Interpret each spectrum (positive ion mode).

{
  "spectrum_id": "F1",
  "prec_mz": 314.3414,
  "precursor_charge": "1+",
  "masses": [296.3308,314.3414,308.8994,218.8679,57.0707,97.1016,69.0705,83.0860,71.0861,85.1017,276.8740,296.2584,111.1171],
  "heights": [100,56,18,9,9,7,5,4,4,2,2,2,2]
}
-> A weak lead: SPB 20:0;O, C20H43NO, [M+H]+. Observed at 9.2 min.
Assigned peaks: m/z 314.3414 C20H44NO+ (precursor) | m/z 296.3308 C20H42N+ (loss of H2O) | m/z 97.1016 C7H13+ | m/z 83.0860 C6H11+ | m/z 69.0705 C5H9+ | m/z 57.0707 C4H9+

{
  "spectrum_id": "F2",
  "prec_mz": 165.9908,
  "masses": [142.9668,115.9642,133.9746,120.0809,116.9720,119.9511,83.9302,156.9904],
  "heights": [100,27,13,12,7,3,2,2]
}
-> Likely inorganic or metal-containing ion. Observed at 9.2 min.

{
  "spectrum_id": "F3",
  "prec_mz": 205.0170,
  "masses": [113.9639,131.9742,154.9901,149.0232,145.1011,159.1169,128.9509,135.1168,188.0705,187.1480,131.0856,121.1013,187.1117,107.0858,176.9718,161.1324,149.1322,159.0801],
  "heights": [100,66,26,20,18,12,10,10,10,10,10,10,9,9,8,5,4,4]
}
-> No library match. No confident formula. Observed at 9.3 min.

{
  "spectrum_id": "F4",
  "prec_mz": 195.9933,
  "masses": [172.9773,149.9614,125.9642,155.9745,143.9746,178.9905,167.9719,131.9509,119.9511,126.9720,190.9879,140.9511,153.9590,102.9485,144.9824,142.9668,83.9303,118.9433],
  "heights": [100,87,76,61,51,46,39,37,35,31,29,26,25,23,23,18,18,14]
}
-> Likely inorganic or metal-containing ion. Observed at 9.3 min.

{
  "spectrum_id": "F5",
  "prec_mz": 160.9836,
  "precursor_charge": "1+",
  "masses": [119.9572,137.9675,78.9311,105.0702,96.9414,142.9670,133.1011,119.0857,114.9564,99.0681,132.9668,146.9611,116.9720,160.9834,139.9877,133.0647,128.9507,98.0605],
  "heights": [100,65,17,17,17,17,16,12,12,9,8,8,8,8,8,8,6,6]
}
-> Likely inorganic or metal-containing ion. Observed at 9.3 min.

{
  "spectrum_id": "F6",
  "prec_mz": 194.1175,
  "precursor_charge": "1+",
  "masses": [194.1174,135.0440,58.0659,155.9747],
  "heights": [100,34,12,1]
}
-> [M]+ of C11H16NO2; a weak lead is (4-carboxyphenyl)methyl-trimethylazanium, C[N+](C)(C)Cc1ccc(C(=O)O)cc1 or something close to it. Observed at 9.4 min.
Chance of each structure for C11H16NO2 [M]+: (4-carboxyphenyl)methyl-trimethylazanium, C[N+](C)(C)Cc1ccc(C(=O)O)cc1 0.35 | (3-carboxyphenyl)methyl-trimethylazanium, C[N+](C)(C)Cc1cccc(C(=O)O)c1 0.06 | other 0.59
Assigned peaks: m/z 194.1174 C11H16NO2+ (precursor) | m/z 135.0440 C8H7O2+ (loss of C3H9N) | m/z 58.0659 C3H8N+

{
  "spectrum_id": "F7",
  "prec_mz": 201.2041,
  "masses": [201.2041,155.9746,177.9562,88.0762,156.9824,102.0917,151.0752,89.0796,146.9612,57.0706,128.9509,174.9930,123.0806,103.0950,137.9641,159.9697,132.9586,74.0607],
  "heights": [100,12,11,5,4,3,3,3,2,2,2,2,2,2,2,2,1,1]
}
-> Composition C12H26NO+; not identified further. What was isolated is the M+1 isotope of that ion. Observed at 9.4 min.

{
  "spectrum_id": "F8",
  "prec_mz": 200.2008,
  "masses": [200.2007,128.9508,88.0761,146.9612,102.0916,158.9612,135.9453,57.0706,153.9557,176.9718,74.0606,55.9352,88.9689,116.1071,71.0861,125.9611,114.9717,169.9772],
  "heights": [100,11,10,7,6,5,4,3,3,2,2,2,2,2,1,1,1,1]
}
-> Composition C12H26NO+; not identified further. Observed at 9.4 min.

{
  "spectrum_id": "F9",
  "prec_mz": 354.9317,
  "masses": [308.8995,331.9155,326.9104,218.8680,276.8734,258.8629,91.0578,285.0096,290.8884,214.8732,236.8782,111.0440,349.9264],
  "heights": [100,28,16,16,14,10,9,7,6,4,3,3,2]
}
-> Likely inorganic or metal-containing ion. Observed at 9.4 min.

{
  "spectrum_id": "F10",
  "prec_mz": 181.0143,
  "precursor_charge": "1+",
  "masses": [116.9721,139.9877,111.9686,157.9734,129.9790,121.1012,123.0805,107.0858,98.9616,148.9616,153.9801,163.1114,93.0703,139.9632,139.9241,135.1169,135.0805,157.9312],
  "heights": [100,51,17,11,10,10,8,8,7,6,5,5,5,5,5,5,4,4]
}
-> Likely inorganic or metal-containing ion. This scan alone may not settle the call. Observed at 9.4 min.

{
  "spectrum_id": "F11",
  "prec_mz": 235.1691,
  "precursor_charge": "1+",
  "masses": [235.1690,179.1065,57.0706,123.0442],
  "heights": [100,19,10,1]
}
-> [M+H]+ of C15H22O2, probably 3,5-Ditert-butyl-4-hydroxybenzaldehyde, CC(C)(C)c1cc(C=O)cc(C(C)(C)C)c1O. Observed at 9.5 min.
Chance of each structure for C15H22O2 [M+H]+: 3,5-Ditert-butyl-4-hydroxybenzaldehyde, CC(C)(C)c1cc(C=O)cc(C(C)(C)C)c1O 0.88 | 3,5-Di-tert-butylsalicylaldehyde, CC(C)(C)c1cc(C=O)c(O)c(C(C)(C)C)c1 0.06 | other 0.06
Assigned peaks: m/z 235.1690 C15H23O2+ (precursor) | m/z 179.1065 C11H15O2+ (*c1cc(C=O)cc(C(C)(C)C)c1O) | m/z 57.0706 C4H9+ (*C(C)(C)C)

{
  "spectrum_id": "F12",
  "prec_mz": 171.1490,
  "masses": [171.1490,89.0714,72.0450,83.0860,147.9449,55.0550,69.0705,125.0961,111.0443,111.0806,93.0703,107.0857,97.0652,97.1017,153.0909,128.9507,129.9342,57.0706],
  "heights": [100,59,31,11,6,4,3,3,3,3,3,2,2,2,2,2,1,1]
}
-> Ion C9H19N2O+, likely [M+H]+ of C9H18N2O; structure open. Observed at 9.7 min.
Chance of each structure for C9H18N2O [M+H]+: 3-Cyclohexyl-1,1-dimethylurea, CN(C)C(=O)NC1CCCCC1 0.25 | other 0.75
Assigned peaks: m/z 171.1490 C9H19N2O+ (precursor) | m/z 125.0961 C8H13O+ (loss of CH6N2) | m/z 111.0806 C7H11O+ (loss of C2H8N2) | m/z 93.0703 C7H9+ (loss of C2H10N2O) | m/z 89.0714 C3H9N2O+ (loss of C6H10) | m/z 83.0860 C6H11+ (loss of C3H8N2O) | m/z 72.0450 C3H6NO+ (loss of C6H13N) | m/z 69.0705 C5H9+ | m/z 55.0550 C4H7+

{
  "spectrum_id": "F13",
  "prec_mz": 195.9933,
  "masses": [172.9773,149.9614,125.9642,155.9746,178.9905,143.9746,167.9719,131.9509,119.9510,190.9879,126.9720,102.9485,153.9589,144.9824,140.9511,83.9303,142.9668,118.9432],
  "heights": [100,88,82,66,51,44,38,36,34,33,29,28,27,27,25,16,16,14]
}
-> Likely inorganic or metal-containing ion. Observed at 9.8 min.

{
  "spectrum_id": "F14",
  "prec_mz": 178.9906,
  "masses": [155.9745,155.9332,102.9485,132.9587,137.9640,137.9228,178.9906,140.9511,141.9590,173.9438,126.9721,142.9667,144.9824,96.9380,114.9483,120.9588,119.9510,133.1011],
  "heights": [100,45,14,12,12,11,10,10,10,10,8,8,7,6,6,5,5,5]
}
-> Likely inorganic or metal-containing ion. Observed at 9.8 min.

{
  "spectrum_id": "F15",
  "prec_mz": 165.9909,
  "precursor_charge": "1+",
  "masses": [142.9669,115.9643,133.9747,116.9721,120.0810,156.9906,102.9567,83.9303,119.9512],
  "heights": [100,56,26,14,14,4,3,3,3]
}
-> Likely inorganic or metal-containing ion. Observed at 9.9 min.

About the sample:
MS platform: QExactive+
Run details: run type: blank
Title: DOM LCMS Interlab Ring Trial - Lab 9
Tags: Interlab DOM LCMS ring trial
Accession: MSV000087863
